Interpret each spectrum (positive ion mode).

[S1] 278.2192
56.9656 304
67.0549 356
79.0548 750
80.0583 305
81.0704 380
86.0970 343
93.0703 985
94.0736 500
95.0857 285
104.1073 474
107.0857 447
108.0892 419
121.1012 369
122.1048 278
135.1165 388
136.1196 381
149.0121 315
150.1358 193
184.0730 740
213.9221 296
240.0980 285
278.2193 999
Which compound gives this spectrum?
Small ions: 104.1073 C5H14NO+, 95.0857 C7H11+, 86.0970 C5H12N+, 81.0704 C6H9+, 67.0549 C5H7+. Possible markers: 104.1073 (choline). No formula scored well. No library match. Eluted at 248 s.

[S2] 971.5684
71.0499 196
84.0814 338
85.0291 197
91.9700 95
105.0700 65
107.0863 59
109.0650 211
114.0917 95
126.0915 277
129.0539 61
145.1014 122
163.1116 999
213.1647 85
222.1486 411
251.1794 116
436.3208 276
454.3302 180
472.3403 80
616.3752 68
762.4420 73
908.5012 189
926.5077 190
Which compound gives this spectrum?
Small ions: 145.1014 C11H13+, 114.0917 C6H12NO+, 109.0650 C7H9O+, 107.0863 C8H11+, 105.0700 C8H9+, 85.0291 C4H5O2+, 84.0814 C5H10N+, 71.0499 C4H7O+. Possible markers: 84.0814 (lysine or pipecolate immonium). No formula scored well. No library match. Eluted at 145 s.

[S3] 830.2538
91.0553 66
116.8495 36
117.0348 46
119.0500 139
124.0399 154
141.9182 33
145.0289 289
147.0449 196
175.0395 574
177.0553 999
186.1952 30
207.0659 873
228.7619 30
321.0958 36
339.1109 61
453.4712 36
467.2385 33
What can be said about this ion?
Tentative composition C39H44NO19+. Eluted at 93 s.
Assigned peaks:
  m/z 91.0553 C7H7+
  m/z 119.0500 C8H7O+
  m/z 124.0399 C6H6NO2+
  m/z 145.0289 C9H5O2+
  m/z 147.0449 C9H7O2+
  m/z 175.0395 C10H7O3+
  m/z 177.0553 C10H9O3+
  m/z 207.0659 C11H11O4+

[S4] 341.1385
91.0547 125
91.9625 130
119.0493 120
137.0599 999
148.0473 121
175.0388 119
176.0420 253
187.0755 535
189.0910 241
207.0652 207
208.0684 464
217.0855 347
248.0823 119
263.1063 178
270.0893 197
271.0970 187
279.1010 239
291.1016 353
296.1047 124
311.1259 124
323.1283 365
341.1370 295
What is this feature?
[M+H-H2O]+ of C20H22O6; best candidate, uncertain: pinoresinol, COc1cc(C2OCC3C(c4ccc(O)c(OC)c4)OCC23)ccc1O. Eluted at 68 s.
Assigned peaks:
  m/z 91.0547 C7H7+
  m/z 119.0493 C8H7O+
  m/z 137.0599 C8H9O2+
  m/z 175.0388 C10H7O3+
  m/z 187.0755 C12H11O2+
  m/z 189.0910 C12H13O2+
  m/z 207.0652 C11H11O4+
  m/z 217.0855 C13H13O3+
  m/z 263.1063 C18H15O2+ loss of C2H6O3
  m/z 270.0893 C16H14O4+•
  m/z 271.0970 C16H15O4+ loss of C4H6O
  m/z 279.1010 C18H15O3+ loss of C2H6O2
  m/z 291.1016 C19H15O3+ loss of CH6O2
  m/z 296.1047 C18H16O4+•
  m/z 323.1283 C20H19O4+ loss of H2O
  m/z 341.1370 precursor
Structure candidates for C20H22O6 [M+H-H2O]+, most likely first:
  pinoresinol, COc1cc(C2OCC3C(c4ccc(O)c(OC)c4)OCC23)ccc1O, p=0.69
  COc1cc(C2c3cc(O)c(OC)cc3CC3C(O)OCC23)ccc1O, p=0.08
  COc1cc(C2c3cc(O)c(OC)cc3C(O)C3COCC23)ccc1O, p=0.07
  other, p=0.16

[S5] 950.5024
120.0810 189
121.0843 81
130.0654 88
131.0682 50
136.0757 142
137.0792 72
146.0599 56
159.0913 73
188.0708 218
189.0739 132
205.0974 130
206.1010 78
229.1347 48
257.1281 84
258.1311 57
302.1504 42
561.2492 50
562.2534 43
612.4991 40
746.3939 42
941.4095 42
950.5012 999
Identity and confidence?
C52H68N7O10+; most likely C52H67N7O10 as [M+H]+. No structure assigned. Eluted at 144 s.
Assigned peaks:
  m/z 120.0810 C8H10N+
  m/z 130.0654 C9H8N+
  m/z 136.0757 C8H10NO+
  m/z 146.0599 C9H8NO+
  m/z 159.0913 C10H11N2+
  m/z 188.0708 C11H10NO2+
  m/z 205.0974 C11H13N2O2+
  m/z 229.1347 C14H17N2O+
  m/z 257.1281 C15H17N2O2+
  m/z 302.1504 C16H20N3O3+
  m/z 950.5012 precursor
Structure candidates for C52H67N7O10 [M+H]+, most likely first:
  CCC(C)C(NC(=O)C(CC(=O)O)NC(=O)C(CC(C)C)NC(=O)C(NC(C)=O)C1c2ccccc2CCc2ccccc21)C(=O)NC(C(=O)NC(Cc1c[nH]c2ccccc12)C(=O)O)C(C)CC, p=0.48
  other, p=0.52

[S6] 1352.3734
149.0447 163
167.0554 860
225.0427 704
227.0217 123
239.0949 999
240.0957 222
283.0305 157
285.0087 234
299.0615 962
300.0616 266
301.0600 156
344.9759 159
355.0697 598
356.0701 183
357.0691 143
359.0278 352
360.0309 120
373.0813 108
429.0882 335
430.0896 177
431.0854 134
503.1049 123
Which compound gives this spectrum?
Likely siloxane background ion. Eluted at 448 s.

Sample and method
Species: Solanum tuberosum
Acquired on: Orbitrap
Extract: methanol with 1% acetic acid
Material: tuber skin (periderm)
Keywords: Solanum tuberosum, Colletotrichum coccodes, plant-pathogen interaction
